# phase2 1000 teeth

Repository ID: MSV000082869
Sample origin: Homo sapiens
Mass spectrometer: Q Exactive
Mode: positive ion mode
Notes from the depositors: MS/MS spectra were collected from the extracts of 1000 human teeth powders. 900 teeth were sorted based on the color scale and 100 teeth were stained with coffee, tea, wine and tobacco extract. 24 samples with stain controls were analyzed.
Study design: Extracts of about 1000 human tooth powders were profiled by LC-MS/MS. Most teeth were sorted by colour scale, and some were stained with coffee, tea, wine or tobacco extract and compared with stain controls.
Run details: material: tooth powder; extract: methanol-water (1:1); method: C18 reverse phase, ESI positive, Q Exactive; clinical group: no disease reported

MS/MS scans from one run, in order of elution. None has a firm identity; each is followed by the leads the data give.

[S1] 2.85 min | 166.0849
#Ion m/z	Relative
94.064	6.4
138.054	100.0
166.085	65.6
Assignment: Tentatively benzocaine, CCOC(=O)c1ccc(N)cc1 (C9H11NO2, [M+H]+).
Fragment ions: 166.085 = C9H12NO2+ precursor; 138.054 = C7H8NO2+ (C2H4 lost); 94.064 = C6H8N+ (C3H4O2 lost)
Structure candidates for C9H11NO2 [M+H]+, most likely first: benzocaine, CCOC(=O)c1ccc(N)cc1: 0.67; Ethyl 3-aminobenzoate, CCOC(=O)c1cccc(N)c1: 0.10; something else: 0.23

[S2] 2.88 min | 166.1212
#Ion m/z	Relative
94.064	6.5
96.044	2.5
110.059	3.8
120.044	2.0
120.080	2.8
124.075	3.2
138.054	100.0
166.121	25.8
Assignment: The ion is C10H16NO+. Much of the strong signal is not assigned to this ion.

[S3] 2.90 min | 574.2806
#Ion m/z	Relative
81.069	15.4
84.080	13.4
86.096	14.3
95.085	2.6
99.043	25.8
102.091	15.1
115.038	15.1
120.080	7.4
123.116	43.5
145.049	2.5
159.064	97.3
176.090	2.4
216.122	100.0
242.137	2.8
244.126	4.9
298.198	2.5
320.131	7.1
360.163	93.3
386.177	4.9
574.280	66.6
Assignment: Tentative composition C27H44NO12+.
Fragment ions: 574.280 = C27H44NO12+ precursor; 386.177 = C18H28NO8+ (C9H16O4 lost); 360.163 = C16H26NO8+; 320.131 = C13H22NO8+; 216.122 = C10H18NO4+; 159.064 = C7H11O4+; 123.116 = C9H15+; 120.080 = C8H10N+; 115.038 = C5H7O3+; 102.091 = C5H12NO+; 99.043 = C5H7O2+; 86.096 = C5H12N+; 84.080 = C5H10N+; 81.069 = C6H9+

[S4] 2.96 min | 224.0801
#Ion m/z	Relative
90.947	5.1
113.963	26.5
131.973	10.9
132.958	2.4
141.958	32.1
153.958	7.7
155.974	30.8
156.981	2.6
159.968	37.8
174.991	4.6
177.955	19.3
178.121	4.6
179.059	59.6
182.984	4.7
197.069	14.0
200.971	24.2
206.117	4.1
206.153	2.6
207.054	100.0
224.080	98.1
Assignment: Tentatively phenazine-1-carboxamide, NC(=O)c1cccc2nc3ccccc3nc12 (C13H9N3O, [M+H]+).

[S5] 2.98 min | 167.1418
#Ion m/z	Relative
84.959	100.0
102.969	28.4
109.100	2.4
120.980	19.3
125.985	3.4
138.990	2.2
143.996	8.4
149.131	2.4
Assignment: The ion is C11H19O+. This scan alone may not settle the call. Much of the strong signal is not assigned to this ion.

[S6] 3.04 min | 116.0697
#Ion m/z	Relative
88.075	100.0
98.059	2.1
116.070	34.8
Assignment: C5H10NO2+; most likely C5H9NO2 as [M+H]+. No structure assigned.
Fragment ions: 116.070 = C5H10NO2+ precursor; 88.075 = C4H10NO+ (CO lost)

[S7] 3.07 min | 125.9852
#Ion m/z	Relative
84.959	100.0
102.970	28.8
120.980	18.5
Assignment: Probably not a sample metabolite as such: calcium adduct ion, CaC3H4NO2+.

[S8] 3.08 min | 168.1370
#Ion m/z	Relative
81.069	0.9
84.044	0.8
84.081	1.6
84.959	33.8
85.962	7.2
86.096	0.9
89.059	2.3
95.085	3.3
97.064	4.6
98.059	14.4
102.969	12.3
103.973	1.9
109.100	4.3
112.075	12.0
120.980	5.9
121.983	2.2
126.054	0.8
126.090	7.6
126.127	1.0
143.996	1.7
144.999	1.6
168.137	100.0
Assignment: The ion is C10H18NO+. This scan alone may not settle the call.

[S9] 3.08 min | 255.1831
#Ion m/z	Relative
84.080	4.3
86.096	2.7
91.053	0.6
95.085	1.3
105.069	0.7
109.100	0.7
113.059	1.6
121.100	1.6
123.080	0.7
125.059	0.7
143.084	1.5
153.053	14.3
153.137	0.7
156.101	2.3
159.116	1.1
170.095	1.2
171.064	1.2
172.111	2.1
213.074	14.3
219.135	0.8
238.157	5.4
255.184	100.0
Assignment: Losses from the precursor: NH3 to 238.157. By mass alone: 172.111 C12H14N+, 170.095 C12H12N+, 159.116 C12H15+, 143.084 C11H11+, 121.100 C9H13+, 109.100 C8H13+, 95.085 C7H11+, 86.096 C5H12N+, 84.080 C5H10N+. Commonly read as 86.096 (leucine or isoleucine immonium), 84.080 (lysine or pipecolate immonium), though other structures fit. No formula scored well. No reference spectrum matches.

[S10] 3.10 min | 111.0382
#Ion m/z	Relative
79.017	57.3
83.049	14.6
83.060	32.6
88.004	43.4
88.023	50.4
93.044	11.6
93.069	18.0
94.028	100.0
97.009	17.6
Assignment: No formula scored well. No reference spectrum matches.

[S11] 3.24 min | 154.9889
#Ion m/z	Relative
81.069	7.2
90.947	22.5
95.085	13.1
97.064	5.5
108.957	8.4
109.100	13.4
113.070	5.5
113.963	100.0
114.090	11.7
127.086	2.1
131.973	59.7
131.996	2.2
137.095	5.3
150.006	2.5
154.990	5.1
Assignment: Probably not a sample metabolite as such: iron adduct ion, FeC4H7N2O+.

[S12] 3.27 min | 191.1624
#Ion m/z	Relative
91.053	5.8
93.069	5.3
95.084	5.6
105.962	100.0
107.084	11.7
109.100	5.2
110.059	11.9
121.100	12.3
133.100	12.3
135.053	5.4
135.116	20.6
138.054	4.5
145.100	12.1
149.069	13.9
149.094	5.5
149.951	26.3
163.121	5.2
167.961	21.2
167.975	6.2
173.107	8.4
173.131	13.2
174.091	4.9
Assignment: The ion is C10H23O3+. This scan alone may not settle the call.

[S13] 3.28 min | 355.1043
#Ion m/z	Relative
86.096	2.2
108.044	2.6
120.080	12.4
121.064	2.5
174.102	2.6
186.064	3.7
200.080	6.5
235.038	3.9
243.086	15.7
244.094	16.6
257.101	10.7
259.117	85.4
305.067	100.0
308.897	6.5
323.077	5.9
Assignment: C14H19N4O5S+; most likely C14H18N4O5S as [M+H]+. No structure assigned. This scan alone may not settle the call.
Fragment ions: 305.067 = C13H13N4O3S+ (CH6O2 lost); 259.117 = C13H15N4O2+ (CH4O3S lost); 257.101 = C13H13N4O2+ (CH6O3S lost); 244.094 = C12H12N4O2+•; 243.086 = C12H11N4O2+ (C2H8O3S lost); 200.080 = C11H10N3O+ (C3H9NO4S lost); 120.080 = C8H10N+

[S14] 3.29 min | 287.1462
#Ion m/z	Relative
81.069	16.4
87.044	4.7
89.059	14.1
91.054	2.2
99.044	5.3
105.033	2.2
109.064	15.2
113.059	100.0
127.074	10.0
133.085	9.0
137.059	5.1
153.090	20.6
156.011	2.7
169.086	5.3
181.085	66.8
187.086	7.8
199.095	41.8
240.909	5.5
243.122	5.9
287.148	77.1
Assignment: Tentative composition C14H23O6+. This spectrum alone may not be enough to confirm it.
Fragment ions: 287.148 = C14H23O6+ precursor; 243.122 = C12H19O5+ (C2H4O lost); 199.095 = C10H15O4+ (C4H8O2 lost); 181.085 = C10H13O3+ (C4H10O3 lost); 153.090 = C9H13O2+ (C5H10O4 lost); 137.059 = C8H9O2+ (C6H14O4 lost); 133.085 = C6H13O3+ (C8H10O3 lost); 127.074 = C7H11O2+ (C7H12O4 lost); 113.059 = C6H9O2+ (C8H14O4 lost); 109.064 = C7H9O+ (C7H14O5 lost); 99.044 = C5H7O2+ (C9H16O4 lost); 89.059 = C4H9O2+ (C10H14O4 lost); 87.044 = C4H7O2+; 81.069 = C6H9+
Structure candidates for C14H22O6 [M+H]+, most likely first: C=C(C)C(=O)OCCOCCOCCOC(=O)C(=C)C: 0.37; something else: 0.63

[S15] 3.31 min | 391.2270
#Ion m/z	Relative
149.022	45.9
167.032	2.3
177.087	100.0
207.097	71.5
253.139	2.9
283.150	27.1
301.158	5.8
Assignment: [M+H]+ of C15H30N6O6, probably Hexa(methoxymethyl)melamine, COCN(COC)c1nc(N(COC)COC)nc(N(COC)COC)n1. Likely class: Organonitrogen compounds.
Fragment ions: 301.158 = C11H21N6O4+ (C4H10O2 lost); 283.150 = C13H21N3O4+•; 207.097 = C8H11N6O+ (C7H20O5 lost); 177.087 = C7H9N6+; 149.022 = C8H5O3+
Structure candidates for C15H30N6O6 [M+H]+, most likely first: Hexa(methoxymethyl)melamine, COCN(COC)c1nc(N(COC)COC)nc(N(COC)COC)n1: 0.79; something else: 0.21

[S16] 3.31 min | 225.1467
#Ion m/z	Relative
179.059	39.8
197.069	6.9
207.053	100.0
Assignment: The ion is C13H21O3+. This scan alone may not settle the call.

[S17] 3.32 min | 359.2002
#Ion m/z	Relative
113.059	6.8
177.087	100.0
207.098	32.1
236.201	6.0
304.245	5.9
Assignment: The ion is C14H27N6O5+. Likely class: Organonitrogen compounds. This scan alone may not settle the call.
Fragment ions: 207.098 = C10H13N3O2+•; 177.087 = C7H9N6+ (C7H18O5 lost); 113.059 = C6H9O2+
Structure candidates for C14H28N6O6 [M+H-H2O]+, most likely first: COCN(CO)c1nc(N(COC)COC)nc(N(COC)COC)n1: 0.30; something else: 0.70

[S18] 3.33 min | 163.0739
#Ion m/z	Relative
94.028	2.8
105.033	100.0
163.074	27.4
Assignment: C10H11O2+; most likely C10H10O2 as [M+H]+. No structure assigned.
Fragment ions: 163.074 = C10H11O2+ precursor; 105.033 = C7H5O+ (C3H6O lost)
Structure candidates for C10H10O2 [M+H]+, most likely first: Benzoylacetone, CC(=O)CC(=O)c1ccccc1: 0.30; Allyl benzoate, C=CCOC(=O)c1ccccc1: 0.21; 1-(7-methoxycyclohepta-1,3,4,6-tetraen-1-yl)ethanone, COC1=CC=C=CC=C1C(C)=O: 0.09; something else: 0.40

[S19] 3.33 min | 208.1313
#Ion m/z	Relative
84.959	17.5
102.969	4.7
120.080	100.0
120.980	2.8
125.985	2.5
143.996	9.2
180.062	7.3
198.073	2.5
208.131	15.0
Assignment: Tentative composition C12H18NO2+.
Fragment ions: 208.131 = C12H18NO2+ precursor; 120.080 = C8H10N+ (C4H8O2 lost)

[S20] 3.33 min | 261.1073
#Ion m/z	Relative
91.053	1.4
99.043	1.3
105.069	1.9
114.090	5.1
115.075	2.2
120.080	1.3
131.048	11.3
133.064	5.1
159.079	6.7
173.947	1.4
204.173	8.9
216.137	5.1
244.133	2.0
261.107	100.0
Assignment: By mass alone: 115.075 C6H11O2+, 105.069 C8H9+, 99.043 C5H7O2+, 91.053 C7H7+. No formula scored well. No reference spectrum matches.

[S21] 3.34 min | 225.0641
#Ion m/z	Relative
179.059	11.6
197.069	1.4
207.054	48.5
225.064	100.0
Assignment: [M+H]+ of C13H8N2O2, probably phenazine-1-carboxylic acid, O=C(O)c1cccc2nc3ccccc3nc12. Likely class: Diazanaphthalenes.
Fragment ions: 225.064 = C13H9N2O2+ precursor; 207.054 = C13H7N2O+ (H2O lost); 179.059 = C12H7N2+ (CH2O2 lost)
Structure candidates for C13H8N2O2 [M+H]+, most likely first: phenazine-1-carboxylic acid, O=C(O)c1cccc2nc3ccccc3nc12: 0.90; something else: 0.10

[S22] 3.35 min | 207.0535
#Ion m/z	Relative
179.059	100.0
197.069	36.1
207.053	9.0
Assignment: [M+H-H2O]+ of C13H8N2O2, probably phenazine-1-carboxylic acid, O=C(O)c1cccc2nc3ccccc3nc12.
Fragment ions: 207.053 = C13H7N2O+ precursor; 179.059 = C12H7N2+ (CO lost)
Structure candidates for C13H8N2O2 [M+H-H2O]+, most likely first: phenazine-1-carboxylic acid, O=C(O)c1cccc2nc3ccccc3nc12: 0.88; something else: 0.12
